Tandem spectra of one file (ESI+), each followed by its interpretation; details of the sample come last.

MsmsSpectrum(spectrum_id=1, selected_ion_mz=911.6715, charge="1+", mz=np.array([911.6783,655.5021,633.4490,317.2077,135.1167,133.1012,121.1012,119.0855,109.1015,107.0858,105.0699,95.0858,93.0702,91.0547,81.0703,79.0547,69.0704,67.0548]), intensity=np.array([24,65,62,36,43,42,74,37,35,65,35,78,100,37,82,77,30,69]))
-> By mass alone: 135.1167 C10H15+, 119.0855 C9H11+, 109.1015 C8H13+, 107.0858 C8H11+, 105.0699 C8H9+, 95.0858 C7H11+, 93.0702 C7H9+, 91.0547 C7H7+, 81.0703 C6H9+, 79.0547 C6H7+, 69.0704 C5H9+, 67.0548 C5H7+. Commonly read as 91.0547 (benzyl or tropylium), though other structures fit. RT 10.8 min.

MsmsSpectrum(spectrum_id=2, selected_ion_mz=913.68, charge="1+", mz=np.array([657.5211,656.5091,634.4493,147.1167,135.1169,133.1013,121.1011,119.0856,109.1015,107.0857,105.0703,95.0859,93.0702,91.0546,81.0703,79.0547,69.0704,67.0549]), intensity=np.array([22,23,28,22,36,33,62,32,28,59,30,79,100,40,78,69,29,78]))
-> By mass alone: 147.1167 C11H15+, 135.1169 C10H15+, 119.0856 C9H11+, 109.1015 C8H13+, 107.0857 C8H11+, 105.0703 C8H9+, 95.0859 C7H11+, 93.0702 C7H9+, 91.0546 C7H7+, 81.0703 C6H9+, 79.0547 C6H7+, 69.0704 C5H9+, 67.0549 C5H7+. Commonly read as 91.0546 (benzyl or tropylium), though other structures fit. RT 10.9 min.

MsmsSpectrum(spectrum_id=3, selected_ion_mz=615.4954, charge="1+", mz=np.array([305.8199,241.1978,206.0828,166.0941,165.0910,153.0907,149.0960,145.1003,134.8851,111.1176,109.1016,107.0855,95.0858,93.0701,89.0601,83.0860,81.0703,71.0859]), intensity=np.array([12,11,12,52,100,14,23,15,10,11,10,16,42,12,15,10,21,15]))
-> By mass alone: 149.0960 C10H13O+, 109.1016 C8H13+, 107.0855 C8H11+, 95.0858 C7H11+, 93.0701 C7H9+, 89.0601 C4H9O2+, 83.0860 C6H11+, 81.0703 C6H9+, 71.0859 C5H11+. RT 10.6 min.

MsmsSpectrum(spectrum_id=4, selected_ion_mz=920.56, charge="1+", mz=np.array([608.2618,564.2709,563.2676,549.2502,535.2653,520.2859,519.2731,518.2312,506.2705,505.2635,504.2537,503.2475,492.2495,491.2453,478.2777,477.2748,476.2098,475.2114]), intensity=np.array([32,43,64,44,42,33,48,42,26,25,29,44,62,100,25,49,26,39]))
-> C55H75N4O8+; most likely C55H74N4O8 as [M+H]+. No structure assigned. What was isolated is the M+1 isotope of that ion. Confidence 0.73. RT 10.5 min.

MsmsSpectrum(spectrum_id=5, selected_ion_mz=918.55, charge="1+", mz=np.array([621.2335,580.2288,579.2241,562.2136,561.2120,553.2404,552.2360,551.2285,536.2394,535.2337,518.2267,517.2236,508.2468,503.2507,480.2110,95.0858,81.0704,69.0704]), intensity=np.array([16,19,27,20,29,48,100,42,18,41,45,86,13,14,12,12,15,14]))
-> Best ion formula, uncertain: C55H73N4O8+. Class: Tetrapyrroles and derivatives. What was isolated is the M+1 isotope of that ion. Confidence 0.71. RT 10.8 min.

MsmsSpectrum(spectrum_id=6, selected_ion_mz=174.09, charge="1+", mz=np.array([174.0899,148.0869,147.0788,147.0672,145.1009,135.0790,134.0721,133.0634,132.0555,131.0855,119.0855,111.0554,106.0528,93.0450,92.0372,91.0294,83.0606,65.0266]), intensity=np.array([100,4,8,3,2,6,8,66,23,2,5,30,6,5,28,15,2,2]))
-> By mass alone: 132.0555 C7H6N3+, 119.0855 C9H11+. RT 10.6 min.

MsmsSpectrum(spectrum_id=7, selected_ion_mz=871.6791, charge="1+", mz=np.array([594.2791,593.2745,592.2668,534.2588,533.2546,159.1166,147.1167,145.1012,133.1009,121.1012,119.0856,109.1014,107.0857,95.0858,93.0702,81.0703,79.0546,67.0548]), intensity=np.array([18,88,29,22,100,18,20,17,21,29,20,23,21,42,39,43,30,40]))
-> By mass alone: 159.1166 C12H15+, 147.1167 C11H15+, 145.1012 C11H13+, 119.0856 C9H11+, 109.1014 C8H13+, 107.0857 C8H11+, 95.0858 C7H11+, 93.0702 C7H9+, 81.0703 C6H9+, 79.0546 C6H7+, 67.0548 C5H7+. RT 10.8 min.

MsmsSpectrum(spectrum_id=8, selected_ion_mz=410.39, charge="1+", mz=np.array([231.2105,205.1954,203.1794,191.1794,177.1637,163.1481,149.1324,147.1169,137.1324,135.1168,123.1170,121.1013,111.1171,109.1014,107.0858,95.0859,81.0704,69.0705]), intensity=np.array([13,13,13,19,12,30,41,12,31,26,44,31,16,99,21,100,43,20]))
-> By mass alone: 163.1481 C12H19+, 149.1324 C11H17+, 147.1169 C11H15+, 137.1324 C10H17+, 135.1168 C10H15+, 123.1170 C9H15+, 111.1171 C8H15+, 109.1014 C8H13+, 107.0858 C8H11+, 95.0859 C7H11+, 81.0704 C6H9+, 69.0705 C5H9+. RT 10.6 min.

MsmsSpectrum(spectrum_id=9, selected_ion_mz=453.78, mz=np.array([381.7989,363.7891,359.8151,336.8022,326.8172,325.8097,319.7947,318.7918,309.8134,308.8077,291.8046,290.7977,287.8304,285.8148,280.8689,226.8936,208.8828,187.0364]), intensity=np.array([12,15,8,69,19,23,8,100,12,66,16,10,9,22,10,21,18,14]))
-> Likely inorganic or metal-containing ion. Confidence 0.80. RT 10.9 min.

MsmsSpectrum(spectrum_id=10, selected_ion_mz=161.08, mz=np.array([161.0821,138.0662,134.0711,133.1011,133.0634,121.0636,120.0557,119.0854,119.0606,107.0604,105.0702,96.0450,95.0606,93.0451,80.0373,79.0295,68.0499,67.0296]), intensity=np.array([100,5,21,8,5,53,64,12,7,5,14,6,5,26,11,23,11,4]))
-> By mass alone: 107.0604 C6H7N2+, 96.0450 C5H6NO+, 95.0606 C5H7N2+, 93.0451 C5H5N2+, 79.0295 C4H3N2+, 68.0499 C4H6N+, 67.0296 C3H3N2+. RT 10.3 min.

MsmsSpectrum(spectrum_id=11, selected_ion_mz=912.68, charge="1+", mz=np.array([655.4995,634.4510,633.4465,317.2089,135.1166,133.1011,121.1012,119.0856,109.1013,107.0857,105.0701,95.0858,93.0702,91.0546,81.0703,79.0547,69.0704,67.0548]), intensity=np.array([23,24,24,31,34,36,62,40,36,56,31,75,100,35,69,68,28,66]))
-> By mass alone: 135.1166 C10H15+, 119.0856 C9H11+, 109.1013 C8H13+, 107.0857 C8H11+, 105.0701 C8H9+, 95.0858 C7H11+, 93.0702 C7H9+, 91.0546 C7H7+, 81.0703 C6H9+, 79.0547 C6H7+, 69.0704 C5H9+, 67.0548 C5H7+. Commonly read as 91.0546 (benzyl or tropylium), though other structures fit. RT 10.9 min.

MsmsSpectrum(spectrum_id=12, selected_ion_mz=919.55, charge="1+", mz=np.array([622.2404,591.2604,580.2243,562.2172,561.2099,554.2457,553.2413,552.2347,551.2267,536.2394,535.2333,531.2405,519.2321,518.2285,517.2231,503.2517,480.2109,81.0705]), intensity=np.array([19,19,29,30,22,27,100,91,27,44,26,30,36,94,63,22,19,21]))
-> Best ion formula, uncertain: C55H73N4O8+. What was isolated is the M+2 isotope of that ion. Confidence 0.65. RT 10.9 min.

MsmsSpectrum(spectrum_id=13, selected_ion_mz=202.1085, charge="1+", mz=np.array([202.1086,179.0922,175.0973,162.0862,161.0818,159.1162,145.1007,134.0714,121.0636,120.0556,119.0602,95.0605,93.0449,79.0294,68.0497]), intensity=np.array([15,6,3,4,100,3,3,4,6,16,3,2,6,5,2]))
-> By mass alone: 120.0556 C6H6N3+, 93.0449 C5H5N2+, 79.0294 C4H3N2+. RT 10.3 min.

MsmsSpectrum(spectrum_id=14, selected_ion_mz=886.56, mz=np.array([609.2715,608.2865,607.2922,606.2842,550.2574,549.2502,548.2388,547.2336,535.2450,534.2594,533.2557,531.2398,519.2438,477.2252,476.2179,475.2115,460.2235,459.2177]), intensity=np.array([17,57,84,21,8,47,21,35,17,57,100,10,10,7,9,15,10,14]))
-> Best ion formula, uncertain: C55H73N4O6+. What was isolated is the M+1 isotope of that ion. Confidence 0.62. RT 10.4 min.

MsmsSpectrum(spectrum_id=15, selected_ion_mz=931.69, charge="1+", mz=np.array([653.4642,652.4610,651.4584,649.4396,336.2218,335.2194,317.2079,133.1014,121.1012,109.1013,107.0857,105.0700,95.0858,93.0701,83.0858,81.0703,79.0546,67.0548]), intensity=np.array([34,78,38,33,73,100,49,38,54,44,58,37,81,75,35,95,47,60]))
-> Best ion formula, uncertain: C57H94NaO8+. RT 10.3 min.

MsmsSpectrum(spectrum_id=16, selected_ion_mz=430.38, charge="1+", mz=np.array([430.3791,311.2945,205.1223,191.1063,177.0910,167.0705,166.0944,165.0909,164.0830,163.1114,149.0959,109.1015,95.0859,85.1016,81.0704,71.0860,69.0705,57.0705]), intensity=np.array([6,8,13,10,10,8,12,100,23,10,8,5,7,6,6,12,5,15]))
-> By mass alone: 149.0959 C10H13O+, 95.0859 C7H11+, 85.1016 C6H13+, 81.0704 C6H9+, 71.0860 C5H11+, 69.0705 C5H9+, 57.0705 C4H9+. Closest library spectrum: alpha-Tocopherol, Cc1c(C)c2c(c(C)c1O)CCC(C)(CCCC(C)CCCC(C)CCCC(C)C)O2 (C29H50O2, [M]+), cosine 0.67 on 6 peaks; too weak to name it. RT 10.5 min.

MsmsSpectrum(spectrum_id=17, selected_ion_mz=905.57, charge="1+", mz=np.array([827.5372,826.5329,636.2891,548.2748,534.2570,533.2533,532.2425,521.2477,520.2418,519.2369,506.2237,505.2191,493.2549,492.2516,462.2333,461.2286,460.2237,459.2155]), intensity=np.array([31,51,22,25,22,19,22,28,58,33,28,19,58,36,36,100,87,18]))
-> C55H75N4O7+; most likely C55H74N4O7 as [M+H]+. No structure assigned. What was isolated is the M+2 isotope of that ion. Confidence 0.74. RT 10.7 min.

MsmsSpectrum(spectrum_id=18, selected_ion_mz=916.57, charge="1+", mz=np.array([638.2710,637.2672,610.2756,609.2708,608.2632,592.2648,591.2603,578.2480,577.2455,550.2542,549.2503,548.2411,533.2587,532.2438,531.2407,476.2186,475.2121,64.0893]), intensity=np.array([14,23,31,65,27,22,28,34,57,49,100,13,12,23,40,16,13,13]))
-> Unknown. RT 10.4 min.

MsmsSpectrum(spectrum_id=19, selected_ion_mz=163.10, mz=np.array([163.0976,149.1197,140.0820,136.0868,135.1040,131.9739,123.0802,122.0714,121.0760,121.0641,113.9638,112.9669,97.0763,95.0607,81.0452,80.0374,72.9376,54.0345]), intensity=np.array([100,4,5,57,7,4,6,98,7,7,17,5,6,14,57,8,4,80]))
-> By mass alone: 95.0607 C5H7N2+, 81.0452 C4H5N2+. RT 10.9 min.

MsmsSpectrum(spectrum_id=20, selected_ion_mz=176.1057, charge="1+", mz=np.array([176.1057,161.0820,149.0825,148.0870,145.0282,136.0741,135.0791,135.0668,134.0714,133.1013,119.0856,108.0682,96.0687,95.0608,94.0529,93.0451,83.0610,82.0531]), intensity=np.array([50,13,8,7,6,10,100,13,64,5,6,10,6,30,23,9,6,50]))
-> By mass alone: 161.0820 C8H9N4+, 149.0825 C7H9N4+, 148.0870 C8H10N3+, 135.0668 C6H7N4+, 134.0714 C7H8N3+, 119.0856 C9H11+. RT 10.8 min.

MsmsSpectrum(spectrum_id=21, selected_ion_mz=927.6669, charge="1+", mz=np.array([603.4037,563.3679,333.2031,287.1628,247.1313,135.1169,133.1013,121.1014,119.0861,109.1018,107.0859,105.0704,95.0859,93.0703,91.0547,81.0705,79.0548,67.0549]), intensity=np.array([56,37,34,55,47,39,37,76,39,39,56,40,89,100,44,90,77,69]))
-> By mass alone: 135.1169 C10H15+, 119.0861 C9H11+, 109.1018 C8H13+, 107.0859 C8H11+, 105.0704 C8H9+, 95.0859 C7H11+, 93.0703 C7H9+, 91.0547 C7H7+, 81.0705 C6H9+, 79.0548 C6H7+, 67.0549 C5H7+. Commonly read as 91.0547 (benzyl or tropylium), though other structures fit. RT 10.6 min.

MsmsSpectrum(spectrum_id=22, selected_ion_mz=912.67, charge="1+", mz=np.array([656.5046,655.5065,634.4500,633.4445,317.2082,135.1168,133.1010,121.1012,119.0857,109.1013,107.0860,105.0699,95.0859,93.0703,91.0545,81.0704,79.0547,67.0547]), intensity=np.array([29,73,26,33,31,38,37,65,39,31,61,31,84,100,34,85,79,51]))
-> By mass alone: 135.1168 C10H15+, 119.0857 C9H11+, 109.1013 C8H13+, 107.0860 C8H11+, 105.0699 C8H9+, 95.0859 C7H11+, 93.0703 C7H9+, 91.0545 C7H7+, 81.0704 C6H9+, 79.0547 C6H7+, 67.0547 C5H7+. Commonly read as 91.0545 (benzyl or tropylium), though other structures fit. RT 10.7 min.

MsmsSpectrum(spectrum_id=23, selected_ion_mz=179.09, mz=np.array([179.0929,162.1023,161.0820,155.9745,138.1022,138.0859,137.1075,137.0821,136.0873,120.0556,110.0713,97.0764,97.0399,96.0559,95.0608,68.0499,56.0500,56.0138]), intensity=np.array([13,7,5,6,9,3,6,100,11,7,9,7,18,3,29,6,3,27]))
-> By mass alone: 137.0821 C6H9N4+, 110.0713 C5H8N3+, 97.0764 C5H9N2+, 97.0399 C4H5N2O+, 95.0608 C5H7N2+, 68.0499 C4H6N+. RT 10.7 min.

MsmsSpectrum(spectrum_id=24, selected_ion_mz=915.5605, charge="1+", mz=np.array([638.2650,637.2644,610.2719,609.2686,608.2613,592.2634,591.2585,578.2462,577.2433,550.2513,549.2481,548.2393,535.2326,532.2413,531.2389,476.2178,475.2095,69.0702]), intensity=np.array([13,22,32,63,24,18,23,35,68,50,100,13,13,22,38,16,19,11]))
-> By mass alone: 69.0702 C5H9+. RT 10.5 min.

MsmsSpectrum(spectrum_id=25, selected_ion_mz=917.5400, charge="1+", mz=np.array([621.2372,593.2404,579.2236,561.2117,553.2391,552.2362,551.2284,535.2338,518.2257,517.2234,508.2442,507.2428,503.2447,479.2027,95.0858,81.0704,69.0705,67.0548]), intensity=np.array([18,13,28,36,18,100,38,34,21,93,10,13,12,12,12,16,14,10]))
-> By mass alone: 95.0858 C7H11+, 81.0704 C6H9+, 69.0705 C5H9+, 67.0548 C5H7+. RT 10.8 min.

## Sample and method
Species: Euphorbiaceae
Mass spectrometer: Q-Exactive Plus
Study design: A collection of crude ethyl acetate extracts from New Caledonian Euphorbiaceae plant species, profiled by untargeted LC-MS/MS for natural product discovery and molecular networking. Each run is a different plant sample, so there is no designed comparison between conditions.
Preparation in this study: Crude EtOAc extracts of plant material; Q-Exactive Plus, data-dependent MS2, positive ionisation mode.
Extract: ethyl acetate
Material: plant crude extract
Method: Q-Exactive Plus, ddMS2, positive mode
Setting: New Caledonia
Title: New Caledonian Euphorbiaceae part1
Keywords: euphorbiaceae, new-caledonia
Accession: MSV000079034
